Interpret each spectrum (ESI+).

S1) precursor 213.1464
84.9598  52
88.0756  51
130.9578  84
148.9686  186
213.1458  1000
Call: Reads as inorganic or metal-containing ion. It comes off at 213 s.

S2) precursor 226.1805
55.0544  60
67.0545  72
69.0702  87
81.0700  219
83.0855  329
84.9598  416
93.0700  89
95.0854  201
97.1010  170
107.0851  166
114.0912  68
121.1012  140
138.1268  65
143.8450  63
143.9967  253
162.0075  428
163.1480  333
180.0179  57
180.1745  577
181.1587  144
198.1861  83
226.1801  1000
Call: Tentative composition C13H24NO2+. It comes off at 227 s.
Peak formulas, by exact mass: 55.0544 C4H7+; 67.0545 C5H7+; 69.0702 C5H9+; 81.0700 C6H9+; 83.0855 C6H11+; 93.0700 C7H9+; 95.0854 C7H11+; 97.1010 C7H13+; 107.0851 C8H11+; 114.0912 C6H12NO+; 121.1012 C9H13+; 138.1268 C9H16N+ loss of C4H8O2; 163.1480 C12H19+ loss of CH5NO2; 180.1745 C12H22N+ loss of CH2O2; 181.1587 C12H21O+ loss of CH3NO; 226.1801 precursor

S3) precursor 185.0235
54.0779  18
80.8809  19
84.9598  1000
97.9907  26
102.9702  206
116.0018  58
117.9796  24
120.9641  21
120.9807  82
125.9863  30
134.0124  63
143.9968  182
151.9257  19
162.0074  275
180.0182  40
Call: Reads as calcium adduct ion (CaC5H9N2O3+). It comes off at 227 s.

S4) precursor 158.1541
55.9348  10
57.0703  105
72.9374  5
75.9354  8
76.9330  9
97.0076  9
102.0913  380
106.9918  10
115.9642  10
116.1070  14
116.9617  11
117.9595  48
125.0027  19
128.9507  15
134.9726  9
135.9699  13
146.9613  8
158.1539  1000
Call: C9H20NO+; most likely C9H19NO as [M+H]+. No structure assigned. A better scan would help confirm this. It comes off at 239 s.
Peak formulas, by exact mass: 57.0703 C4H9+; 102.0913 C5H12NO+ loss of C4H8; 158.1539 precursor

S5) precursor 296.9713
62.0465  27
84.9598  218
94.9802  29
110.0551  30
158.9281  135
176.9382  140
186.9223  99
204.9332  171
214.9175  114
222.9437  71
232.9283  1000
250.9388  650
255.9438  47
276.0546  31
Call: Reads as inorganic or metal-containing ion. It comes off at 256 s.

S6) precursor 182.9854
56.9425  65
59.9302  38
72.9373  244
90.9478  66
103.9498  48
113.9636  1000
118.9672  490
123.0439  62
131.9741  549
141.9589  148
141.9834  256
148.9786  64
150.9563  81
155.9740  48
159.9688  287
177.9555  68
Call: Reads as inorganic or metal-containing ion. It comes off at 222 s.

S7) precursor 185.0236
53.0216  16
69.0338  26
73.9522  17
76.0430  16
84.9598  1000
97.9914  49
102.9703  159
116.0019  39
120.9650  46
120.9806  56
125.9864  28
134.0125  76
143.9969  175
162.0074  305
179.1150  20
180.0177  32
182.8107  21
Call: Reads as calcium adduct ion (CaC5H9N2O3+). It comes off at 258 s.

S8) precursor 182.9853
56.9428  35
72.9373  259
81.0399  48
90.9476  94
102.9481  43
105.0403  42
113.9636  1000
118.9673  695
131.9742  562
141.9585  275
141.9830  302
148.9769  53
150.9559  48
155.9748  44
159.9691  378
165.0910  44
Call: Reads as inorganic or metal-containing ion. It comes off at 247 s.

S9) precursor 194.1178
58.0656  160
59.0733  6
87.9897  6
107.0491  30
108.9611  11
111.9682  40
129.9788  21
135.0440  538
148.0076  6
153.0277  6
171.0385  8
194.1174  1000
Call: Tentatively (4-carboxyphenyl)methyl-trimethylazanium, C[N+](C)(C)Cc1ccc(C(=O)O)cc1 (C11H16NO2, [M]+). It comes off at 227 s.
Peak formulas, by exact mass: 58.0656 C3H8N+; 107.0491 C7H7O+ loss of C4H9NO; 135.0440 C8H7O2+ loss of C3H9N; 194.1174 precursor
Ranked candidates for C11H16NO2 [M]+: (4-carboxyphenyl)methyl-trimethylazanium, C[N+](C)(C)Cc1ccc(C(=O)O)cc1, p=0.58; (3-carboxyphenyl)methyl-trimethylazanium, C[N+](C)(C)Cc1cccc(C(=O)O)c1, p=0.06; not listed, p=0.36

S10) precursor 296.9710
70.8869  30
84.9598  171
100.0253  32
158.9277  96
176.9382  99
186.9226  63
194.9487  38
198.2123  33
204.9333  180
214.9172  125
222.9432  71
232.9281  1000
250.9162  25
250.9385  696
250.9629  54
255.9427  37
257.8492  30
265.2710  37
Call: Reads as inorganic or metal-containing ion. It comes off at 228 s.

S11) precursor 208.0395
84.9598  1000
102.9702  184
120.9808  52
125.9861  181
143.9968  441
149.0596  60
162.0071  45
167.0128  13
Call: Reads as calcium adduct ion (CaC7H10N3O2+). It comes off at 226 s.

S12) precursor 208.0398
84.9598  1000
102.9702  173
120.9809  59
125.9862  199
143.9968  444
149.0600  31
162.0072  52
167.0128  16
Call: Reads as calcium adduct ion (CaC7H10N3O2+). It comes off at 259 s.

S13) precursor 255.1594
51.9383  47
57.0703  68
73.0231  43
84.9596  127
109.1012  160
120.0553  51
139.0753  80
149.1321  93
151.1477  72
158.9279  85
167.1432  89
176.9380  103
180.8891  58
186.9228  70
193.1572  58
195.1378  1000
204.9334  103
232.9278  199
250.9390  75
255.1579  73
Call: C14H23O4+; most likely C14H22O4 as [M+H]+. No structure assigned. It comes off at 247 s.
Peak formulas, by exact mass: 57.0703 C4H9+; 109.1012 C8H13+; 139.0753 C8H11O2+; 149.1321 C11H17+; 151.1477 C11H19+; 167.1432 C11H19O+ loss of C3H4O3; 195.1378 C12H19O2+ loss of C2H4O2; 255.1579 precursor

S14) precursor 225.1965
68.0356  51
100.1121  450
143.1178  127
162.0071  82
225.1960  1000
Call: [M+H]+ of C13H24N2O, probably Dicyclohexylurea, O=C(NC1CCCCC1)NC1CCCCC1. Likely class: Organic carbonic acids and derivatives. It comes off at 251 s.
Peak formulas, by exact mass: 100.1121 C6H14N+ (piece *NC1CCCCC1); 143.1178 C7H15N2O+ (piece *NC(=O)NC1CCCCC1); 225.1960 precursor
Ranked candidates for C13H24N2O [M+H]+: Dicyclohexylurea, O=C(NC1CCCCC1)NC1CCCCC1, p=0.84; not listed, p=0.16

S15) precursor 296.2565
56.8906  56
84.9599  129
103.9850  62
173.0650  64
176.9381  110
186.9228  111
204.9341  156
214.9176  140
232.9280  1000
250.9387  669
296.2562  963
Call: Reads as inorganic or metal-containing ion. It comes off at 257 s.

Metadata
MS platform: Q Exactive
Material: drug tablet or capsule
Extract: methanol-water (1:1)
Method: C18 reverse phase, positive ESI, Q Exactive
Drug class: quinolone
Treatment: Ciprofloxacin
Study: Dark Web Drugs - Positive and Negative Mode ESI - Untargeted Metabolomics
